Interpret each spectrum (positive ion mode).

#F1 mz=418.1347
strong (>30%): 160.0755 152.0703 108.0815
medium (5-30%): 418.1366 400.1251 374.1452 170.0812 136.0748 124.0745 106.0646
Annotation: Mass differences fit H2O to 400.1251, CO2 to 374.1452. Small ions: 170.0812 C8H12NO3+, 106.0646 C7H8N+. No formula scored well. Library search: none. Observed at 0.4 min.

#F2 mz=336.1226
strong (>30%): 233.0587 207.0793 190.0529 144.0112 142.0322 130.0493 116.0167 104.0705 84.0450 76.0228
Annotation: Mass differences fit C5H7NO3 to 207.0793. Likely Glutathione ethyl ester, CCOC(=O)CNC(=O)C(CS)NC(=O)CCC(N)C(=O)O or a close isomer (C12H21N3O6S, [M+H]+). Class: Carboxylic acids and derivatives. Confidence 0.78. Observed at 0.6 min.
Structure candidates for C12H21N3O6S [M+H]+, most likely first: 0.78 Glutathione ethyl ester, CCOC(=O)CNC(=O)C(CS)NC(=O)CCC(N)C(=O)O; 0.22 other

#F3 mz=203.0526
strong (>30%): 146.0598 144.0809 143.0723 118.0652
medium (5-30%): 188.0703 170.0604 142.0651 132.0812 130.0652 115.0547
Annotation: Small ions: 142.0651 C10H8N+, 130.0652 C9H8N+, 115.0547 C9H7+. Often a marker: 130.0652 (indole methylene); isomers are possible. No formula scored well. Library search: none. Observed at 0.8 min.

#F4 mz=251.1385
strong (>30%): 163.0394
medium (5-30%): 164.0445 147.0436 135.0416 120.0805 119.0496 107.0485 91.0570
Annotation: [M+H]+ of C13H18N2O3; a weak lead is Caffeoyl putrescin, NCCCCNC(=O)C=Cc1ccc(O)c(O)c1 or something close to it. Confidence 0.59. Observed at 0.8 min.
Structure candidates for C13H18N2O3 [M+H]+, most likely first: 0.20 Caffeoyl putrescin, NCCCCNC(=O)C=Cc1ccc(O)c(O)c1; 0.80 other

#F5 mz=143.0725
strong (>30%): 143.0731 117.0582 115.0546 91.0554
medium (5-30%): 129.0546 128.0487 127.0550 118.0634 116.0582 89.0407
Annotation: Small ions: 128.0487 C9H6N+, 115.0546 C9H7+. No formula scored well. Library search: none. Observed at 0.9 min.

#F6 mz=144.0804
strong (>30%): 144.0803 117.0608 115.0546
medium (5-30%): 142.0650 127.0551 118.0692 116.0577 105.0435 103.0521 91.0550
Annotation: Composition C10H10N+; not identified further. Class: Indoles and derivatives. A better scan would help confirm this. Confidence 0.92. Observed at 1.2 min.

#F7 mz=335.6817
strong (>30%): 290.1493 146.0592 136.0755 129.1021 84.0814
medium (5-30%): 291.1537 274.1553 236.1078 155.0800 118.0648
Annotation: Small ions: 129.1021 C6H13N2O+, 118.0648 C8H8N+, 84.0814 C5H10N+. Often a marker: 84.0814 (lysine or pipecolate immonium); isomers are possible. No formula scored well. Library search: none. Observed at 1.5 min.

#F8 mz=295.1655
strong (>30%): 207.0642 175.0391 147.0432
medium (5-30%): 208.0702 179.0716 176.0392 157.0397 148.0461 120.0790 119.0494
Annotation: Composition C15H23N2O4+; not identified further. Confidence 0.99. Observed at 2.8 min.

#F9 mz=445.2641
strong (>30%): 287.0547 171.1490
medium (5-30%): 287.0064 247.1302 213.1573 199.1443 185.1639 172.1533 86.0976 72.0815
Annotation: Composition C20H37N4O7+; not identified further. Observed at 2.9 min.

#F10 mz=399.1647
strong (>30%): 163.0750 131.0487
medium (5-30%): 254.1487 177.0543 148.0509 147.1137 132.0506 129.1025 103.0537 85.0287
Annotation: Small ions: 129.1025 C6H13N2O+, 103.0537 C8H7+, 85.0287 C4H5O2+. No formula scored well. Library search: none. Observed at 3.0 min.

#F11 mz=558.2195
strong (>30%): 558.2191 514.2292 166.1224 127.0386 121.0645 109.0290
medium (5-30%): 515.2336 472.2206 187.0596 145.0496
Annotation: Mass differences fit CO2 to 514.2292, C3H2O3 to 472.2206. Small ions: 166.1224 C10H16NO+, 145.0496 C6H9O4+, 121.0645 C8H9O+, 109.0290 C6H5O2+. No formula scored well. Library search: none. Observed at 3.0 min.

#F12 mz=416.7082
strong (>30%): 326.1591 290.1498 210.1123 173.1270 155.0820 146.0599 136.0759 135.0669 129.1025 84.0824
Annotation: Small ions: 136.0759 C8H10NO+, 129.1025 C6H13N2O+. Often a marker: 136.0759 (tyrosine immonium); isomers are possible. No formula scored well. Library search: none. Observed at 3.0 min.

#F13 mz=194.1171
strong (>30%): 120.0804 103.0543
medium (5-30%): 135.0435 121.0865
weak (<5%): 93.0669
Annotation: Mass differences fit C3H9N to 135.0435, C3H9NO2 to 103.0543. [M+H]+ of C11H15NO2; best candidate, uncertain: Ethyl L-phenylalanate, CCOC(=O)C(N)Cc1ccccc1. Class: Carboxylic acids and derivatives. Confidence 0.63. Observed at 3.2 min.
Structure candidates for C11H15NO2 [M+H]+, most likely first: 0.63 Ethyl L-phenylalanate, CCOC(=O)C(N)Cc1ccccc1; 0.37 other

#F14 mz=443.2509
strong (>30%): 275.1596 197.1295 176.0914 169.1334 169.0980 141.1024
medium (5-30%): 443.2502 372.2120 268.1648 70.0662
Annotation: Small ions: 169.1334 C9H17N2O+, 141.1024 C7H13N2O+. No formula scored well. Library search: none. Observed at 3.2 min.

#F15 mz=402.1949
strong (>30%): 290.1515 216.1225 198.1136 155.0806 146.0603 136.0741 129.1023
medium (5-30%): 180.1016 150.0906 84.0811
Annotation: Small ions: 129.1023 C6H13N2O+, 84.0811 C5H10N+. Often a marker: 84.0811 (lysine or pipecolate immonium); isomers are possible. No formula scored well. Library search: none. Observed at 3.2 min.

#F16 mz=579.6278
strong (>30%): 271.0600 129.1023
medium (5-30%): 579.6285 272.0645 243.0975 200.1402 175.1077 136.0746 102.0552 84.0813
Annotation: Small ions: 129.1023 C6H13N2O+, 102.0552 C4H8NO2+, 84.0813 C5H10N+. No formula scored well. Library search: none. Observed at 3.2 min.

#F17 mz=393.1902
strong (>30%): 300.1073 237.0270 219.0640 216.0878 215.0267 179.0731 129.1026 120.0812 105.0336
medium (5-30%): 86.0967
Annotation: Small ions: 129.1026 C6H13N2O+, 120.0812 C8H10N+, 86.0967 C5H12N+. Often a marker: 120.0812 (phenylalanine immonium), 86.0967 (leucine or isoleucine immonium); isomers are possible. No formula scored well. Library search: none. Observed at 3.2 min.

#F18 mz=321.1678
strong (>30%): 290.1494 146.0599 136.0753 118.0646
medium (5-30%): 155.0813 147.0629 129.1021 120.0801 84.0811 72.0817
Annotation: Small ions: 155.0813 C7H11N2O2+, 129.1021 C6H13N2O+, 120.0801 C8H10N+, 118.0646 C8H8N+, 84.0811 C5H10N+. Often a marker: 84.0811 (lysine or pipecolate immonium); isomers are possible. No formula scored well. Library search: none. Observed at 3.3 min.

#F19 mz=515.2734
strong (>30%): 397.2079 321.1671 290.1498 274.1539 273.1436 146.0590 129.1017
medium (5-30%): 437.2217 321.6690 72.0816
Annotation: No formula scored well. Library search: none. Observed at 3.3 min.

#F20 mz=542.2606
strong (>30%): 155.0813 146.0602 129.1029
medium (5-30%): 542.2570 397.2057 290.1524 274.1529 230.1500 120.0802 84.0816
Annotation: Small ions: 155.0813 C7H11N2O2+, 129.1029 C6H13N2O+, 120.0802 C8H10N+. Often a marker: 120.0802 (phenylalanine immonium); isomers are possible. No formula scored well. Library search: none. Observed at 3.3 min.

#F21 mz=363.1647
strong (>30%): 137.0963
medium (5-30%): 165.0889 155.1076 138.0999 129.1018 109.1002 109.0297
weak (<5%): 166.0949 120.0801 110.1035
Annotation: Ion formula probably C16H27O9+. The call may need more than this one scan. Confidence 0.72. Observed at 3.4 min.

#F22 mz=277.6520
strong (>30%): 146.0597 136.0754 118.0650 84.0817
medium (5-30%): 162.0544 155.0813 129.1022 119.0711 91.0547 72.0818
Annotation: No formula scored well. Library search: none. Observed at 3.4 min.

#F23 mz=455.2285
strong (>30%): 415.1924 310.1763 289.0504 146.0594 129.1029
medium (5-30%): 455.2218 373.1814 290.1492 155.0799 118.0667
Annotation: Small ions: 129.1029 C6H13N2O+. No formula scored well. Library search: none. Observed at 3.4 min.

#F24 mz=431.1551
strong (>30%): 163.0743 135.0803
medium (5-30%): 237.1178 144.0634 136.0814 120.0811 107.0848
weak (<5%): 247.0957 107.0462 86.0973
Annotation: Small ions: 135.0803 C9H11O+, 120.0811 C8H10N+, 107.0848 C8H11+. No formula scored well. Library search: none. Observed at 3.5 min.

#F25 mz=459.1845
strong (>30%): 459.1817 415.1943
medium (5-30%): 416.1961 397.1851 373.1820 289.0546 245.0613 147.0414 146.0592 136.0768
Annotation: Mass differences fit CO2 to 415.1943. No formula scored well. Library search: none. Observed at 3.5 min.

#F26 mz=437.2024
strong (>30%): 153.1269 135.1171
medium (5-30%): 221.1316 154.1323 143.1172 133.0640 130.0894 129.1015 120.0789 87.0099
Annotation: Small ions: 135.1171 C10H15+. No formula scored well. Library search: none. Observed at 3.5 min.

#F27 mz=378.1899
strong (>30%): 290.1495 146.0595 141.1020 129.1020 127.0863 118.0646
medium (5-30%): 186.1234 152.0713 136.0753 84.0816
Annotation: Small ions: 141.1020 C7H13N2O+, 129.1020 C6H13N2O+, 127.0863 C6H11N2O+, 118.0646 C8H8N+. No formula scored well. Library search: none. Observed at 3.5 min.

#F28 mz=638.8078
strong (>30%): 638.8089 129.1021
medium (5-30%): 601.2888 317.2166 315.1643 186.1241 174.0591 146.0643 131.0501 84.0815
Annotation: Small ions: 129.1021 C6H13N2O+, 84.0815 C5H10N+. No formula scored well. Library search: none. Observed at 3.5 min.

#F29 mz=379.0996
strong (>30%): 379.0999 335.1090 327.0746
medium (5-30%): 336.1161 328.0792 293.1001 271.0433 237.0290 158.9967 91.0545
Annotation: Mass differences fit CO2 to 335.1090, C3H2O3 to 293.1001. [M+Na]+ of C16H20O9; a weak lead is O=C(O)CC(=O)OCC1OC(OCc2ccccc2)C(O)C(O)C1O or something close to it. Confidence 0.66. Observed at 3.6 min.
Structure candidates for C16H20O9 [M+Na]+, most likely first: 0.66 O=C(O)CC(=O)OCC1OC(OCc2ccccc2)C(O)C(O)C1O; 0.34 other

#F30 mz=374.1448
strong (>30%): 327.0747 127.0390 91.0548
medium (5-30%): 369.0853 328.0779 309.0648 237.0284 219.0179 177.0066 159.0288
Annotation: Composition C16H24NO9+; not identified further. This ion alone may not settle the call. Much of the strong signal is not assigned to this ion. Observed at 3.6 min.

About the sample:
Source given for the study: food metagenome
Acquired on: maXis
Study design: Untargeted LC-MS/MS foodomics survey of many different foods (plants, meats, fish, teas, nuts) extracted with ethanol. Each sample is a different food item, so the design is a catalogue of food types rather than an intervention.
Extract: ethanol
Material: fig
Setting: food
Food type: Fig_raw
Method: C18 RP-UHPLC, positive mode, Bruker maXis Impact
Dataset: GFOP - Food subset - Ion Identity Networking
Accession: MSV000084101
